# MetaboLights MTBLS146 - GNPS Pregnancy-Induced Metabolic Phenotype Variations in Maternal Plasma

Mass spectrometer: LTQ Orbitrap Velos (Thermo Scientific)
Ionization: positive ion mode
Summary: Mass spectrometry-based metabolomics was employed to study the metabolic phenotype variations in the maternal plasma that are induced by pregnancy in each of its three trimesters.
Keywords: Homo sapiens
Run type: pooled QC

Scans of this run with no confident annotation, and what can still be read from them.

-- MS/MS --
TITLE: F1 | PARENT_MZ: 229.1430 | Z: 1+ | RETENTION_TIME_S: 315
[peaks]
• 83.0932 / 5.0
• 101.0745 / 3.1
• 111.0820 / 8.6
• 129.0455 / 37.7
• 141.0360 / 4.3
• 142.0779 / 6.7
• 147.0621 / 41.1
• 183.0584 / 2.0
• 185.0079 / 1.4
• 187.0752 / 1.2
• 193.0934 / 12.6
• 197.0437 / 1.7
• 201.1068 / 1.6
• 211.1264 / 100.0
Tentative composition C12H21O4+. A better scan would help confirm this. Some main peaks are unassigned, so the spectrum may be mixed.

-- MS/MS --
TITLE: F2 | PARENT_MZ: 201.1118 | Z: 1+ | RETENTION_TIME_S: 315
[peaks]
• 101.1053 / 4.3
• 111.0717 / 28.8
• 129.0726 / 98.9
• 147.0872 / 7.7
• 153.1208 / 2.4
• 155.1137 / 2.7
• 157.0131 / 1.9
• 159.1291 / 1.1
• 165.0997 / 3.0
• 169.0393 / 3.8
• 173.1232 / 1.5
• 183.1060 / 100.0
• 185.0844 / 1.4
Tentative composition C10H17O4+. A better scan would help confirm this. Some main peaks are unassigned, so the spectrum may be mixed.

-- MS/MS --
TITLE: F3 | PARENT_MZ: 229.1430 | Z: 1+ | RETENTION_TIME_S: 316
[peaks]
• 111.1440 / 7.2
• 129.0890 / 36.4
• 141.1253 / 4.7
• 142.1790 / 5.7
• 147.0826 / 46.4
• 183.0348 / 1.6
• 185.0961 / 1.1
• 187.1490 / 1.4
• 193.1424 / 12.0
• 197.0910 / 1.6
• 200.9334 / 1.6
• 211.1347 / 100.0 [C12H19O3+ (loss of H2O)]
Ion C12H21O4+, likely [M+H]+ of C12H20O4; structure open. Estimated probability 0.71.

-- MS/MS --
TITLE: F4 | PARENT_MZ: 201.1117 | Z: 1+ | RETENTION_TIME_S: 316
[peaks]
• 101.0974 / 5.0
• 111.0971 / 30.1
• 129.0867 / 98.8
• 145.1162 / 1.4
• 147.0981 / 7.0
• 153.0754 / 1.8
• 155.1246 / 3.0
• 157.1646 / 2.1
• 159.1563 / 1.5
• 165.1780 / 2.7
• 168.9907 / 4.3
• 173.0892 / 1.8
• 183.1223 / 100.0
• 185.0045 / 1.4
Tentative composition C10H17O4+. A better scan would help confirm this. Some main peaks are unassigned, so the spectrum may be mixed.

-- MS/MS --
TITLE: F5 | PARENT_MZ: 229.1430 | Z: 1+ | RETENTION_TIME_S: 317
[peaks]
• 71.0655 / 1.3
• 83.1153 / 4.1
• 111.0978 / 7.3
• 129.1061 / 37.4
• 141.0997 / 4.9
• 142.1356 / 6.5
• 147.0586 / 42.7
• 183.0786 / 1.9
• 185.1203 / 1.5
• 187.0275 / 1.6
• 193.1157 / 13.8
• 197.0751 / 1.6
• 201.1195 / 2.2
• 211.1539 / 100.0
The ion is C12H21O4+. A better scan would help confirm this. Some main peaks are unassigned, so the spectrum may be mixed.

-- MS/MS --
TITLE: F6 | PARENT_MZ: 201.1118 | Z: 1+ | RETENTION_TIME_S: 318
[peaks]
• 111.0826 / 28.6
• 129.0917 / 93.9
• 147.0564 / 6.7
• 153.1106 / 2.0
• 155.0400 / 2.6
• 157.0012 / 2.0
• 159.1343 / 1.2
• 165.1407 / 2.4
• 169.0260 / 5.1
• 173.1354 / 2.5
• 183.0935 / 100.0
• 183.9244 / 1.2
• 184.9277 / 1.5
Tentative composition C10H17O4+. A better scan would help confirm this. Some main peaks are unassigned, so the spectrum may be mixed.

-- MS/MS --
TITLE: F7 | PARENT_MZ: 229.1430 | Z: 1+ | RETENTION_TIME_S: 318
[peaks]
• 71.0946 / 1.1
• 83.1120 / 5.7
• 101.1062 / 3.5
• 111.0699 / 7.9
• 129.0839 / 39.2
• 141.0773 / 4.6
• 142.0852 / 7.6
• 147.0510 / 43.5
• 182.9860 / 1.5
• 185.0076 / 1.3
• 193.1173 / 10.8
• 197.1172 / 1.3
• 201.0126 / 1.3
• 211.1349 / 100.0 [C12H19O3+ (loss of H2O)]
Tentative composition C12H21O4+. Estimated probability 0.57.

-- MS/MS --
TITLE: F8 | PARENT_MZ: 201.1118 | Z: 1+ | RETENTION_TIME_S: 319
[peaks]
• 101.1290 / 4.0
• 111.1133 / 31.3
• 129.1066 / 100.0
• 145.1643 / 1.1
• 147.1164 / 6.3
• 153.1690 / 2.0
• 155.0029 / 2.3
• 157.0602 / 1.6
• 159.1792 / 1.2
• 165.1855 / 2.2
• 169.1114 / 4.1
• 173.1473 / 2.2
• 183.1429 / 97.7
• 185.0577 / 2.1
Tentative composition C10H17O4+. A better scan would help confirm this. Some main peaks are unassigned, so the spectrum may be mixed.

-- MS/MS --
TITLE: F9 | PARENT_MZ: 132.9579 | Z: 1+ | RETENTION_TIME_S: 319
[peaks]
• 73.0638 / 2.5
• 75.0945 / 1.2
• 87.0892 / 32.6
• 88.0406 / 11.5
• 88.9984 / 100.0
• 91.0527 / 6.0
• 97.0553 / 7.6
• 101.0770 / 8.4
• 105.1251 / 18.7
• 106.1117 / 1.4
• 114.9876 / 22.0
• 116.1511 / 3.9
Reads as inorganic or metal-containing ion. A better scan would help confirm this. Estimated probability 0.74.

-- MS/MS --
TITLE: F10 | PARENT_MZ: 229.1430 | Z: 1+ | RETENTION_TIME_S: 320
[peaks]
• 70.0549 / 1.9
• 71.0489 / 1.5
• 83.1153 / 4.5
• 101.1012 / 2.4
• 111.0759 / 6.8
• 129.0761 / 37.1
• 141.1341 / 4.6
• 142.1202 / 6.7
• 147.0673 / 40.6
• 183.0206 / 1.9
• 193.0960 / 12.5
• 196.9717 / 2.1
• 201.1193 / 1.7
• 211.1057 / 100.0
The ion is C12H21O4+. A better scan would help confirm this. Some main peaks are unassigned, so the spectrum may be mixed.

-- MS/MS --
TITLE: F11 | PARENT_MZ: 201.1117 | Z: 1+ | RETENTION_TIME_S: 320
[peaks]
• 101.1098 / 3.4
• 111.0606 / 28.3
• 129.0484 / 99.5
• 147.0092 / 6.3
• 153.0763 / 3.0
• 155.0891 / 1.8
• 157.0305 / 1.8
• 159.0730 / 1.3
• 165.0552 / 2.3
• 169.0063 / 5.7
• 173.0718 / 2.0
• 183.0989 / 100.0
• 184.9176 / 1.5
Tentative composition C10H17O4+. A better scan would help confirm this. Some main peaks are unassigned, so the spectrum may be mixed.

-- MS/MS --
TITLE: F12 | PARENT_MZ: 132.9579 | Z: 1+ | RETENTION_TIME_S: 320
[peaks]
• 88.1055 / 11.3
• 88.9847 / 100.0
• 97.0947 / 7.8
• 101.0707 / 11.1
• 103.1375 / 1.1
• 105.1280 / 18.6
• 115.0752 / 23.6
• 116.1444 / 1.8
Reads as inorganic or metal-containing ion. A better scan would help confirm this. Estimated probability 0.75.

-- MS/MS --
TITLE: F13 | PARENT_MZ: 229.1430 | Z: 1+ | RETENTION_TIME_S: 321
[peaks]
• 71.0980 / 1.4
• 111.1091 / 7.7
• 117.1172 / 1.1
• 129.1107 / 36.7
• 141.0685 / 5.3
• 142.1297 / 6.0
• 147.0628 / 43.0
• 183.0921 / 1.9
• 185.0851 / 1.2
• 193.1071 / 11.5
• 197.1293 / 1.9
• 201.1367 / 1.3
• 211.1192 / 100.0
The ion is C12H21O4+. A better scan would help confirm this. Some main peaks are unassigned, so the spectrum may be mixed.

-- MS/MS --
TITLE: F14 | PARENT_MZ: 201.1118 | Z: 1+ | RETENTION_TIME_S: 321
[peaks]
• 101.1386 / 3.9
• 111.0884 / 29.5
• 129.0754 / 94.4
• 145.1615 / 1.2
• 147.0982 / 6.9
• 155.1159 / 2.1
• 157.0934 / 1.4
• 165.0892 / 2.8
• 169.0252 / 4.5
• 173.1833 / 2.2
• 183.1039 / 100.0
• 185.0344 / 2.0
Tentative composition C10H17O4+. A better scan would help confirm this. Some main peaks are unassigned, so the spectrum may be mixed.

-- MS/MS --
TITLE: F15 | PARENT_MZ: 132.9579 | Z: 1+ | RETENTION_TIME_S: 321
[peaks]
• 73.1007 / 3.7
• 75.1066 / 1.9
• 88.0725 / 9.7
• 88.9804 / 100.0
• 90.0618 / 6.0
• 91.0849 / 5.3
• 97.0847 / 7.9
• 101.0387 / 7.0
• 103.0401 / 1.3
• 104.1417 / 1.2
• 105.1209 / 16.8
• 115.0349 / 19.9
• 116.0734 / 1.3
Reads as inorganic or metal-containing ion. A better scan would help confirm this. Estimated probability 0.78.

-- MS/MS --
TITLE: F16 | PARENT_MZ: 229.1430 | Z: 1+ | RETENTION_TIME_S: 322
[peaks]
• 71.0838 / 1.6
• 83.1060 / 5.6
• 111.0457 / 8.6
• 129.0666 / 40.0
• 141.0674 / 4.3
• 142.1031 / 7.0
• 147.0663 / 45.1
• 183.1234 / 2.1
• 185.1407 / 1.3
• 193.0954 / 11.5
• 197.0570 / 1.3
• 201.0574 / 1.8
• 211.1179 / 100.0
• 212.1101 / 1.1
The ion is C12H21O4+. A better scan would help confirm this. Some main peaks are unassigned, so the spectrum may be mixed.

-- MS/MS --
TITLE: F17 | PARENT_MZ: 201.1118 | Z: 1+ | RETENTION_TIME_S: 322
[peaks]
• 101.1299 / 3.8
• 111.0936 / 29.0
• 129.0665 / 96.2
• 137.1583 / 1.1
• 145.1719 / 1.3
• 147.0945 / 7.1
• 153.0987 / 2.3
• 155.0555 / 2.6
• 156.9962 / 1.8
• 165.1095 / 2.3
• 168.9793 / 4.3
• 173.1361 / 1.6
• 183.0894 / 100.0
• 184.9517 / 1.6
Tentative composition C10H17O4+. A better scan would help confirm this. Some main peaks are unassigned, so the spectrum may be mixed.

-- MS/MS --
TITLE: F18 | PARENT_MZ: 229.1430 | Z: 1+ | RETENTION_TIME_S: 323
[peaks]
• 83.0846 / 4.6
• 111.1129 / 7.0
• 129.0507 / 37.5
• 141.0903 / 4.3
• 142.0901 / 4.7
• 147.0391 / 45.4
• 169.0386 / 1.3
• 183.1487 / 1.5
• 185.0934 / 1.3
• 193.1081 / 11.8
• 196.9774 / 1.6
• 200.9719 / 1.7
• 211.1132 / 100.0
Tentative composition C12H21O4+. A better scan would help confirm this. Some main peaks are unassigned, so the spectrum may be mixed.

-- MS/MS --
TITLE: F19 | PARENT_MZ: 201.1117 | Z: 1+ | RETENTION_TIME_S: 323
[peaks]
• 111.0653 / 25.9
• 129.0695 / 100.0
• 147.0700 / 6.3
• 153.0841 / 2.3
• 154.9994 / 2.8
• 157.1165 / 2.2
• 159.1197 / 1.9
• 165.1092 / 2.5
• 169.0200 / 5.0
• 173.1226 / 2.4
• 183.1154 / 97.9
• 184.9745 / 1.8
Tentative composition C10H17O4+. A better scan would help confirm this.

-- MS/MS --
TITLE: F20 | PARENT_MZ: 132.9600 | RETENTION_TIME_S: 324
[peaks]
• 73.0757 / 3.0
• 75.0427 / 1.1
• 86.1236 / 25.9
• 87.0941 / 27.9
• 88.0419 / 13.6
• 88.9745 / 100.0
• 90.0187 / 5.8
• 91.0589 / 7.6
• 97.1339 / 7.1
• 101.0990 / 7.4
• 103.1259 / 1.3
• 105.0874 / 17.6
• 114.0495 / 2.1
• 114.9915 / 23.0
Reads as inorganic or metal-containing ion. A better scan would help confirm this. Estimated probability 0.78.

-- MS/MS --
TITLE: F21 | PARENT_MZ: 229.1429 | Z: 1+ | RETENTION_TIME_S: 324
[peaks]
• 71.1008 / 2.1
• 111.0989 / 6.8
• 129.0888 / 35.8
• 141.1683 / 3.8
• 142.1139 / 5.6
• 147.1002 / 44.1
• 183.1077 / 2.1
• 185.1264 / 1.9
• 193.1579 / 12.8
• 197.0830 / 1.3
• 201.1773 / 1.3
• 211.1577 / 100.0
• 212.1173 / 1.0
Tentative composition C12H21O4+. A better scan would help confirm this. Some main peaks are unassigned, so the spectrum may be mixed.

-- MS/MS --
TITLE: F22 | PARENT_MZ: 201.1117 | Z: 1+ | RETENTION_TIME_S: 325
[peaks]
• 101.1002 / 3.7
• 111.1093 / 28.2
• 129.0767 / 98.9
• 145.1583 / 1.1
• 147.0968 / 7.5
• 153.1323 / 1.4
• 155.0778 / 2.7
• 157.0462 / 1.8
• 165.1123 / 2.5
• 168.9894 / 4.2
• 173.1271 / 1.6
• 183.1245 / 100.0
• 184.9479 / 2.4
Tentative composition C10H17O4+. A better scan would help confirm this. Some main peaks are unassigned, so the spectrum may be mixed.

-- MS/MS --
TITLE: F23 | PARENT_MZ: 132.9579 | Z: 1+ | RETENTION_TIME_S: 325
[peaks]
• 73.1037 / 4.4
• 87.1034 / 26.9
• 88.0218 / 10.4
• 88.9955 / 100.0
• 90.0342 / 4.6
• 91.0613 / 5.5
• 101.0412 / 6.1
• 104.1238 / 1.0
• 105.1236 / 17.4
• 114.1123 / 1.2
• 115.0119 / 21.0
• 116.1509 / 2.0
Reads as inorganic or metal-containing ion. A better scan would help confirm this. Estimated probability 0.69.

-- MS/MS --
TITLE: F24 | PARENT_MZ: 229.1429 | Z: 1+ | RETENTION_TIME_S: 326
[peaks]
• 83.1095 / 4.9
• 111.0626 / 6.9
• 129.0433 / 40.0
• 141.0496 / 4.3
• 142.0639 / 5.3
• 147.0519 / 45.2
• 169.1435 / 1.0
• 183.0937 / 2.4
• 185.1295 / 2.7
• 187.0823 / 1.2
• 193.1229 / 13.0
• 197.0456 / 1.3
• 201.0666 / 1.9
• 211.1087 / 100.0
Tentative composition C12H21O4+. A better scan would help confirm this. Some main peaks are unassigned, so the spectrum may be mixed.

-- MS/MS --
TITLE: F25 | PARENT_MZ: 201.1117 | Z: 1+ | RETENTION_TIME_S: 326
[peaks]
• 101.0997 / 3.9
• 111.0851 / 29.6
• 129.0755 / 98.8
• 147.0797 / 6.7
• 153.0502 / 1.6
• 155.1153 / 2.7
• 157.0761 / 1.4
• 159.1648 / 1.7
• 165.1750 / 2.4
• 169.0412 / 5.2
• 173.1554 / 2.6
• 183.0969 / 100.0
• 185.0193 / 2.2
Tentative composition C10H17O4+. A better scan would help confirm this. Some main peaks are unassigned, so the spectrum may be mixed.

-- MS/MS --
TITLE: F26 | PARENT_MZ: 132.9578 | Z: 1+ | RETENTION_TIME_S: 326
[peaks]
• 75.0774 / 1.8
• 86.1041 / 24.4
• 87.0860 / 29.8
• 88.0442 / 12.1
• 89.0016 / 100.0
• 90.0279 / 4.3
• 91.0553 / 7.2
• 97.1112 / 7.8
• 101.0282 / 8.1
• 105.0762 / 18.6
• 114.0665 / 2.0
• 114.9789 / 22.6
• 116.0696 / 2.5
Reads as inorganic or metal-containing ion. A better scan would help confirm this. Estimated probability 0.72.

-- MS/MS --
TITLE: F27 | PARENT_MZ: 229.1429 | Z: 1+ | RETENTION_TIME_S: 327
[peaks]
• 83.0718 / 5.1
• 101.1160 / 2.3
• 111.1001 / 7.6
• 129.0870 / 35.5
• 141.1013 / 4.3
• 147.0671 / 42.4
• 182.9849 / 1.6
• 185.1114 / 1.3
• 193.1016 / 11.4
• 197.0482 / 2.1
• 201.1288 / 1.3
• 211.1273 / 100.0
Tentative composition C12H21O4+. A better scan would help confirm this. Some main peaks are unassigned, so the spectrum may be mixed.

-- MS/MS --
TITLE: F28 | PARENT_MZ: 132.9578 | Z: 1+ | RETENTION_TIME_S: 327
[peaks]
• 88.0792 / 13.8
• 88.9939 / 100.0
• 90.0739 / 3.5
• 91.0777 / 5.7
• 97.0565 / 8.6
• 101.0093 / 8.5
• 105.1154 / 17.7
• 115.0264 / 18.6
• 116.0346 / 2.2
Reads as inorganic or metal-containing ion. A better scan would help confirm this. Estimated probability 0.69.

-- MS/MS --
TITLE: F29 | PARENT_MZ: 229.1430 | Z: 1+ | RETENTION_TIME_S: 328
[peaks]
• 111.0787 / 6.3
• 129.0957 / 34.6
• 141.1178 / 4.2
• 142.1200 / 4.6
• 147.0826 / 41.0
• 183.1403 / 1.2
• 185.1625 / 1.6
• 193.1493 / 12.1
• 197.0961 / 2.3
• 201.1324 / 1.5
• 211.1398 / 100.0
Tentative composition C12H21O4+. A better scan would help confirm this. Some main peaks are unassigned, so the spectrum may be mixed.
